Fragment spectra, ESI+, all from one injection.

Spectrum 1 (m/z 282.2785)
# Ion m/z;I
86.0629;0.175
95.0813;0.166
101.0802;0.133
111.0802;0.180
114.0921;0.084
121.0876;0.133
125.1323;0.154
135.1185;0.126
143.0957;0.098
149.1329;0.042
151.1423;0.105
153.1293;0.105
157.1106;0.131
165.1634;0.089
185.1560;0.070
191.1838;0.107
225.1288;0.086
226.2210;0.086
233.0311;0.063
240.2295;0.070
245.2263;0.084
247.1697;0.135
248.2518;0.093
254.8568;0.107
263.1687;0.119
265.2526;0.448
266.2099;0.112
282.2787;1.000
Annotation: Likely formula C18H35NO ([M+H]+, ion C18H36NO+). RT 7.2 min.

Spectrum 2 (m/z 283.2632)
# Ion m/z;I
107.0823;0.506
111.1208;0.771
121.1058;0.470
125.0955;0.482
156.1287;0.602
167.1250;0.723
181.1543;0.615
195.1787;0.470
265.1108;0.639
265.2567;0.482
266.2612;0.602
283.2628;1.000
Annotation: Tentative composition C18H35O2+. This scan alone may not settle the call. RT 7.3 min.

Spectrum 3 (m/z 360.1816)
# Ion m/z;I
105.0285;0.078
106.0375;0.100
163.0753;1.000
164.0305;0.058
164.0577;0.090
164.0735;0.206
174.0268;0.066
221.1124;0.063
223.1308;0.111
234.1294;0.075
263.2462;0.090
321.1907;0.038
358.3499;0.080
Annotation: [M+NH4]+ of C20H22O5; probably Di(propylene glycol) dibenzoate, CC(COCC(C)OC(=O)c1ccccc1)OC(=O)c1ccccc1 or a near isomer. Class: Benzene and substituted derivatives. This scan alone may not settle the call. RT 7.4 min.
Candidates for C20H22O5 [M+NH4]+, with the chance of each: Di(propylene glycol) dibenzoate, CC(COCC(C)OC(=O)c1ccccc1)OC(=O)c1ccccc1 0.46; 2-(2-benzoyloxypropoxy)propyl benzoate, CC(COC(=O)c1ccccc1)OCC(C)OC(=O)c1ccccc1 0.19; 2-(1-benzoyloxypropan-2-yloxy)propyl benzoate, CC(COC(=O)c1ccccc1)OC(C)COC(=O)c1ccccc1 0.09; 3-(3-benzoyloxypropoxy)propyl benzoate, O=C(OCCCOCCCOC(=O)c1ccccc1)c1ccccc1 0.08; not listed 0.18
Assigned peaks: 234.1294 C17H16N+; 223.1308 C13H19O3+; 163.0753 C10H11O2+

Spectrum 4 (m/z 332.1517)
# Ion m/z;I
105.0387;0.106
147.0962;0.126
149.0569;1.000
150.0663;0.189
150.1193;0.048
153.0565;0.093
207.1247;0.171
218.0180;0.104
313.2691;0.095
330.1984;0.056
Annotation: Tentative composition C18H22NO5+. This scan alone may not settle the call. Much of the strong signal is not assigned to this ion. RT 7.5 min.

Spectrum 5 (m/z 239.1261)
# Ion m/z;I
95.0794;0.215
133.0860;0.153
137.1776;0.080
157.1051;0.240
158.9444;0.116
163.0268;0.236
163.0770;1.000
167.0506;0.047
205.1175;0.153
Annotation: Candidate ion formulas, none certain: C13H19O4+ (score 0.18, explains 34%). RT 7.6 min.

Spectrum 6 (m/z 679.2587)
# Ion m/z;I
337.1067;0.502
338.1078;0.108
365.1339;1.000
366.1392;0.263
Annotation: Candidate ion formulas, none certain: C33H43O15+ (score 0.41, explains 100%). RT 7.6 min.

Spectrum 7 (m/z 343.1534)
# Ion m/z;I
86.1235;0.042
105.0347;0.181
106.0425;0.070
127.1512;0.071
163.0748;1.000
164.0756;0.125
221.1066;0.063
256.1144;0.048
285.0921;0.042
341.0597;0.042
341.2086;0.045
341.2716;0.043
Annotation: Tentatively Di(propylene glycol) dibenzoate, CC(COCC(C)OC(=O)c1ccccc1)OC(=O)c1ccccc1 (C20H22O5, [M+H]+). This scan alone may not settle the call. RT 7.6 min.
Candidates for C20H22O5 [M+H]+, with the chance of each: Di(propylene glycol) dibenzoate, CC(COCC(C)OC(=O)c1ccccc1)OC(=O)c1ccccc1 0.53; 2-(2-benzoyloxypropoxy)propyl benzoate, CC(COC(=O)c1ccccc1)OCC(C)OC(=O)c1ccccc1 0.18; 3-(3-benzoyloxypropoxy)propyl benzoate, O=C(OCCCOCCCOC(=O)c1ccccc1)c1ccccc1 0.07; not listed 0.22
Assigned peaks: 163.0748 C10H11O2+; 105.0347 C7H5O+

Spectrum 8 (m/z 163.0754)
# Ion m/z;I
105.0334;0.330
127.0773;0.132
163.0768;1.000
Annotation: Ion formula C10H11O2+; adduct and structure open. This scan alone may not settle the call. RT 7.6 min.
Candidates for C10H10O2 [M+H]+, with the chance of each: Benzoylacetone, CC(=O)CC(=O)c1ccccc1 0.45; Allyl benzoate, C=CCOC(=O)c1ccccc1 0.12; not listed 0.43
Assigned peaks: 163.0768 C10H11O2+ (precursor); 105.0334 C7H5O+ (loss of C3H6O)

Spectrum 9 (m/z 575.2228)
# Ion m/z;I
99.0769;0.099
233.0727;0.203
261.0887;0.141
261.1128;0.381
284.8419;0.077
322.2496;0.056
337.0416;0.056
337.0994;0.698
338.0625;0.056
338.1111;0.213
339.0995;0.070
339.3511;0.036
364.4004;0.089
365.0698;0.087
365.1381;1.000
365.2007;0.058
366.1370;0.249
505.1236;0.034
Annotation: Likely formula C31H36O9 ([M+Na]+, ion C31H36NaO9+). This scan alone may not settle the call. RT 7.7 min.
Assigned peaks: 365.0698 C20H13O7+; 339.0995 C21H16NaO3+; 261.1128 C15H17O4+

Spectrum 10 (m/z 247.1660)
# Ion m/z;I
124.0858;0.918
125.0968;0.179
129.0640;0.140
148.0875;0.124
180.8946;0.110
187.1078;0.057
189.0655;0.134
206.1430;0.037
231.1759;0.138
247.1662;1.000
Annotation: Tentative composition C12H19N6+. This scan alone may not settle the call. RT 7.7 min.
Assigned peaks: 247.1662 C12H19N6+ (precursor); 148.0875 C8H10N3+ (loss of C4H9N3); 124.0858 C6H10N3+

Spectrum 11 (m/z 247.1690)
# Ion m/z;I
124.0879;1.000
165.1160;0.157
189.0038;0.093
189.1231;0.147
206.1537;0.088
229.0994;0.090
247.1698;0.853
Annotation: Tentative composition C16H23O2+. RT 7.7 min.

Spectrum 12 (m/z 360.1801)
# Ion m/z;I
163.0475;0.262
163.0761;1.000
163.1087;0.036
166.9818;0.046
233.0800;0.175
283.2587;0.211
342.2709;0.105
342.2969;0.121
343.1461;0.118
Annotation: Tentative composition C20H26NO5+. RT 7.9 min.
Assigned peaks: 233.0800 C13H13O4+; 163.0761 C10H11O2+

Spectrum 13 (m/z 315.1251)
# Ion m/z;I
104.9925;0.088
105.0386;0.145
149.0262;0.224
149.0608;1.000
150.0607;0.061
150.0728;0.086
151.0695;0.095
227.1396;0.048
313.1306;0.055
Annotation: [M+H]+ of C18H18O5, probably Diethylene glycol dibenzoate, O=C(OCCOCCOC(=O)c1ccccc1)c1ccccc1. This scan alone may not settle the call. RT 8.0 min.
Candidates for C18H18O5 [M+H]+, with the chance of each: Diethylene glycol dibenzoate, O=C(OCCOCCOC(=O)c1ccccc1)c1ccccc1 0.76; not listed 0.24
Assigned peaks: 149.0608 C9H9O2+ (piece *CCOC(=O)c1ccccc1)

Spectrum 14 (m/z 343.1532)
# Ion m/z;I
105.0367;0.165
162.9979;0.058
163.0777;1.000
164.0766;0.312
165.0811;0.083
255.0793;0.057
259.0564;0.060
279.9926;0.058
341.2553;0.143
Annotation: Tentative composition C20H23O5+. This scan alone may not settle the call. Much of the strong signal is not assigned to this ion. RT 8.2 min.

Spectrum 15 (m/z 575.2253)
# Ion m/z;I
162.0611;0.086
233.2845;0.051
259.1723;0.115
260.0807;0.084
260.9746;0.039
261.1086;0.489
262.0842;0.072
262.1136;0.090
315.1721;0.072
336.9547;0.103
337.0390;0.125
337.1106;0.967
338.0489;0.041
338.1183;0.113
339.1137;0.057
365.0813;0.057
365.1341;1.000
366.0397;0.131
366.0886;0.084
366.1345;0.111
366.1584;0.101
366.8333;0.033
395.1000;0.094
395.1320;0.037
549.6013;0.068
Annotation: Likely formula C31H36O9 ([M+Na]+, ion C31H36NaO9+). This scan alone may not settle the call. RT 8.2 min.
Assigned peaks: 365.0813 C15H18NaO9+; 337.1106 C20H17O5+; 261.1086 C13H18NaO4+

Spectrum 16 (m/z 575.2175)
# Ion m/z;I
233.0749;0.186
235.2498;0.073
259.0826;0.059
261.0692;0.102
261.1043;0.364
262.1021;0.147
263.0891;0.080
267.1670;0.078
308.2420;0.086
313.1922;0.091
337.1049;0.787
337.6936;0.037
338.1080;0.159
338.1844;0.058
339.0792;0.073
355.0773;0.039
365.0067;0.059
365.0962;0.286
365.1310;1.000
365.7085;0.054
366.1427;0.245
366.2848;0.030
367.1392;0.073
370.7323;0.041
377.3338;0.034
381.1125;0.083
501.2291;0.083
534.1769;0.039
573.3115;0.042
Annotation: Tentative composition C31H36NaO9+. This scan alone may not settle the call. Much of the strong signal is not assigned to this ion. RT 8.2 min.

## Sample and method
MS platform: maXis
Sample: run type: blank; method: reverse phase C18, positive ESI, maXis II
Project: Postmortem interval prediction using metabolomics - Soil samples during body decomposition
